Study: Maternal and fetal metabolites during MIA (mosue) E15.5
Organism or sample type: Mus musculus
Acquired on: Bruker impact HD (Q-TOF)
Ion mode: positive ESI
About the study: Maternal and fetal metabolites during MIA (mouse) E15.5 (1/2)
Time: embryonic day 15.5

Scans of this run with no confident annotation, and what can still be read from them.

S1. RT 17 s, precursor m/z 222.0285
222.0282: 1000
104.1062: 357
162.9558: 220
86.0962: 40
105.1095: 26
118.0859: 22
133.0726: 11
Likely Phosphocholine, C[N+](C)(C)CCOP(=O)([O-])O (C5H14NO4P, [M+K]+). Likely class: Organic phosphoric acids and derivatives. Estimated probability 0.78.
Candidates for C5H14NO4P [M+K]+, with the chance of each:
Phosphocholine, C[N+](C)(C)CCOP(=O)([O-])O (78%)
none of these (22%)
Annotated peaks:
m/z 222.0282 precursor
m/z 162.9558 C2H5KO4P+ (loss of C3H9N)
m/z 104.1062 C5H14NO+ choline
m/z 86.0962 C5H12N+ (loss of H2KO4P)

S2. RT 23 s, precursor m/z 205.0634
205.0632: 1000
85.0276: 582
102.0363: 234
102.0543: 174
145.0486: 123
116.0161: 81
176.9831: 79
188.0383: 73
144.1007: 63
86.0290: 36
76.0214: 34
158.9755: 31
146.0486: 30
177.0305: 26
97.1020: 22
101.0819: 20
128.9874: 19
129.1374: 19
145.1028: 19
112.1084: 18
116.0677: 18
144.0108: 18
Ion C7H13N2O3S+, likely [M+H]+ of C7H12N2O3S; structure open. This scan alone may not settle the call. Estimated probability 0.73.
Annotated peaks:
m/z 205.0632 precursor
m/z 116.0161 C4H6NOS+ (loss of C3H7NO2)
m/z 102.0543 C4H8NO2+ (loss of C3H5NOS)
m/z 102.0363 C4H8NS+ (loss of C3H5NO3)
m/z 85.0276 C4H5O2+ (loss of C3H8N2OS)
m/z 76.0214 C2H6NS+ (loss of C5H7NO3)

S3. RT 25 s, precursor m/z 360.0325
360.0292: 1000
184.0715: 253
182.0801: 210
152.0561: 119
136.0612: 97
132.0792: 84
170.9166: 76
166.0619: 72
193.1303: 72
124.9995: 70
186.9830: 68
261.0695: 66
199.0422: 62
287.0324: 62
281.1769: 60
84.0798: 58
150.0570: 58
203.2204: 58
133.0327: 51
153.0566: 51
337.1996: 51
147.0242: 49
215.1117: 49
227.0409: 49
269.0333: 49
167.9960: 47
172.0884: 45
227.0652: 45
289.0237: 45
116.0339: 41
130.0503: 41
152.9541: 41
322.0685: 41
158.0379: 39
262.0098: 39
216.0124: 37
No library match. No confident formula. Fragments with one fitting formula: 116.0339 C4H6NO3+, 84.0798 C5H10N+. Commonly read as 84.0798 (lysine or pipecolate immonium), though other structures fit.

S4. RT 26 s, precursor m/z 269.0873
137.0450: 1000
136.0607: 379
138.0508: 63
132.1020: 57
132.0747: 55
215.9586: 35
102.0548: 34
Likely Inosine, O=c1nc[nH]c2c1ncn2C1OC(CO)C(O)C1O (C10H12N4O5, [M+H]+). Likely class: Purine nucleosides. Estimated probability 0.87.
Candidates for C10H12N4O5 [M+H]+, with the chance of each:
Inosine, O=c1nc[nH]c2c1ncn2C1OC(CO)C(O)C1O (87%)
none of these (13%)
Annotated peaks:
m/z 137.0450 C5H5N4O+ (loss of C5H8O4)
m/z 136.0607 C4H10NO4+ (loss of C6H3N3O)

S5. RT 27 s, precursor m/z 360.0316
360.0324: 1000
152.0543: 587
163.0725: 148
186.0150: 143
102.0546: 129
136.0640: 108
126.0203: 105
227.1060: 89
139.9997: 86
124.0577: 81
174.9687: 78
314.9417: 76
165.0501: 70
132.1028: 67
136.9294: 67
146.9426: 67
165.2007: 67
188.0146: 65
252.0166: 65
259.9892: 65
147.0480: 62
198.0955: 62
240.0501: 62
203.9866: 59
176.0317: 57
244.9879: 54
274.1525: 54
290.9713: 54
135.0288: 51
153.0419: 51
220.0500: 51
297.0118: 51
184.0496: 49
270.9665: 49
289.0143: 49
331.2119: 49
The ion is C11H15KNO10+. Another ion of the same compound would help confirm this.

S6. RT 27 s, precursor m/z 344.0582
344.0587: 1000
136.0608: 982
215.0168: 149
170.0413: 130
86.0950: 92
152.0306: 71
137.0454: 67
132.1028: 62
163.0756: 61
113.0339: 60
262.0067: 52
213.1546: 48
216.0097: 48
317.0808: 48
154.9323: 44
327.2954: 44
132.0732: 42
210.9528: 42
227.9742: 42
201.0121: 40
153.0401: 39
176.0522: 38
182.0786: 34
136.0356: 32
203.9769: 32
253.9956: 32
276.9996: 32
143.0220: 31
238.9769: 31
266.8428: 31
Best ion formula, uncertain: C11H15NNaO10+. This scan alone may not settle the call.

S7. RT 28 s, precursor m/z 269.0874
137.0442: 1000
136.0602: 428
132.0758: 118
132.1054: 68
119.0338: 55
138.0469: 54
Likely Inosine, O=c1nc[nH]c2c1ncn2C1OC(CO)C(O)C1O (C10H12N4O5, [M+H]+). Likely class: Purine nucleosides. Estimated probability 0.88.
Candidates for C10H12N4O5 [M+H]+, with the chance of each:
Inosine, O=c1nc[nH]c2c1ncn2C1OC(CO)C(O)C1O (88%)
none of these (12%)
Annotated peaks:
m/z 136.0602 C4H10NO4+ (loss of C6H3N3O)
m/z 132.0758 C4H10N3O2+ (loss of C6H3NO3)

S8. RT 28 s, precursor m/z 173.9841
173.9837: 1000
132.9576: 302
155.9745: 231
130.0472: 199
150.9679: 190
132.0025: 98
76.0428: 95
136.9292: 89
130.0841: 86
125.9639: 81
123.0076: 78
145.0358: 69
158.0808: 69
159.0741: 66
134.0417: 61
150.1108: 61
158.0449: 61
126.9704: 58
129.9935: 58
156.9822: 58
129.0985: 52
Likely inorganic or metal-containing ion. This scan alone may not settle the call. Estimated probability 0.78.

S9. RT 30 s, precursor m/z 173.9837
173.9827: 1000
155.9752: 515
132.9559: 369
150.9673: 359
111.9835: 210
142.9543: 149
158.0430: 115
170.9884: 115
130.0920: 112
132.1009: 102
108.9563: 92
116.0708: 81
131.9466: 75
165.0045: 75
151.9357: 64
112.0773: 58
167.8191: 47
Likely inorganic or metal-containing ion. Estimated probability 0.80.

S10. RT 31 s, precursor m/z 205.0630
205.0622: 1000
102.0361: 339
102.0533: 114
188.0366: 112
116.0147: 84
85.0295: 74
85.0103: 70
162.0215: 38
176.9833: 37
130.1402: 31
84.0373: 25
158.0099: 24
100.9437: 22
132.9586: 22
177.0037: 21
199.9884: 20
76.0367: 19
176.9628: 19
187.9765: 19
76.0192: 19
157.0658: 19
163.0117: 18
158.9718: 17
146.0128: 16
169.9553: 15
Ion C7H13N2O3S+, likely [M+H]+ of C7H12N2O3S; structure open. Likely class: Carboxylic acids and derivatives. This scan alone may not settle the call. Estimated probability 0.80.
Candidates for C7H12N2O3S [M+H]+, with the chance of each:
2-[(2-methyl-1,3-thiazolidine-4-carbonyl)amino]acetic acid, CC1NC(C(=O)NCC(=O)O)CS1 (29%)
none of these (71%)
Annotated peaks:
m/z 205.0622 precursor
m/z 188.0366 C7H10NO3S+ (loss of NH3)
m/z 162.0215 C5H8NO3S+ (loss of C2H5N)
m/z 102.0361 C4H8NS+ (loss of C3H5NO3)
m/z 85.0103 C4H5S+ (loss of C3H8N2O3)

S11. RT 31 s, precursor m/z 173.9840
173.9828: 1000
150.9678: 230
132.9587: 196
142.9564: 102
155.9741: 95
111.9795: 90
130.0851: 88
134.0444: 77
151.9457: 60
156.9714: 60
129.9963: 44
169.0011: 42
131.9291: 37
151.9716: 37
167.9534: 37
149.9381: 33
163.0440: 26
Likely inorganic or metal-containing ion. Estimated probability 0.80.

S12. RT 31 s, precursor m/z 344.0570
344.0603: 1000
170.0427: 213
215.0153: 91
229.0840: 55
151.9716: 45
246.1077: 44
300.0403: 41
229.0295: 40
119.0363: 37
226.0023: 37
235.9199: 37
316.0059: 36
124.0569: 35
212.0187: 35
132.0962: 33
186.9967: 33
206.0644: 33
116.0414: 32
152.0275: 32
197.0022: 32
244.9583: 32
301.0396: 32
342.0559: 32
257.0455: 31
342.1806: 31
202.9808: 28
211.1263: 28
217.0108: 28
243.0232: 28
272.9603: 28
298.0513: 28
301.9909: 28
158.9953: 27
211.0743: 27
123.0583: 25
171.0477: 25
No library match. No confident formula. Losses from the precursor: CH2O2 to 298.0513, C5H7NO3 to 215.0153.

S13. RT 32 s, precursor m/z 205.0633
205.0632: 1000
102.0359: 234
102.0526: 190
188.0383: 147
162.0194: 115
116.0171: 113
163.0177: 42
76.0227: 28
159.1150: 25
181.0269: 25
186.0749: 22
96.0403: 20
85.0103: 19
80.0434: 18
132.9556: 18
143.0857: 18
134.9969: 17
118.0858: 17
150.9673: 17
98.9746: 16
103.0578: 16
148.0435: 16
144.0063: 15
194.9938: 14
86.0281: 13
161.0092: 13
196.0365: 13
The ion is C7H13N2O3S+. This scan alone may not settle the call.

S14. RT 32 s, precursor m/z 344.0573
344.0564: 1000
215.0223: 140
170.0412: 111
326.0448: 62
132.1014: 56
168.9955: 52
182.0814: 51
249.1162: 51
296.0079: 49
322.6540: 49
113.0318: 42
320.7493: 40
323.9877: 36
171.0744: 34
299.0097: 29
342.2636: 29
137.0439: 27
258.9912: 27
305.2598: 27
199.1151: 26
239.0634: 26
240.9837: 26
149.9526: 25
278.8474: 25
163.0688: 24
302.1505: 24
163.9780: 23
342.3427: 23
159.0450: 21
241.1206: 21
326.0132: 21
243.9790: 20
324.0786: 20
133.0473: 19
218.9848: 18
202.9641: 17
Best ion formula, uncertain: C11H15NNaO10+. This scan alone may not settle the call.

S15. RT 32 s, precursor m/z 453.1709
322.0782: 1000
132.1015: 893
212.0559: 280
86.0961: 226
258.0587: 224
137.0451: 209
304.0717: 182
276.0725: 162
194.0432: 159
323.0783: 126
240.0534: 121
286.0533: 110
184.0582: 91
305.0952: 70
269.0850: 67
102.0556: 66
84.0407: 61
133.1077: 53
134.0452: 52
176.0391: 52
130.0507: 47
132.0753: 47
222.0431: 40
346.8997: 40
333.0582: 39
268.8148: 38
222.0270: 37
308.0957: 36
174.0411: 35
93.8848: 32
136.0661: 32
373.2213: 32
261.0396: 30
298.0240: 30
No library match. No confident formula. Fragments with one fitting formula: 132.1015 C6H14NO2+, 86.0961 C5H12N+. Commonly read as 86.0961 (leucine or isoleucine immonium), though other structures fit.

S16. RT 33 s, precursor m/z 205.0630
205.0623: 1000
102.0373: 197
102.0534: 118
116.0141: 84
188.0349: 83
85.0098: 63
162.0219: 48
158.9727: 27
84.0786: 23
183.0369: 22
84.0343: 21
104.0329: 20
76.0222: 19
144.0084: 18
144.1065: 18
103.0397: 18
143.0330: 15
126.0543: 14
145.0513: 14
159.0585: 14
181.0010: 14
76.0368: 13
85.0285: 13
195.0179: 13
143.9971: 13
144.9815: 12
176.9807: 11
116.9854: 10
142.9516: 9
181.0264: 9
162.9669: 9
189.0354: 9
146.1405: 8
The ion is C7H13N2O3S+. This scan alone may not settle the call.
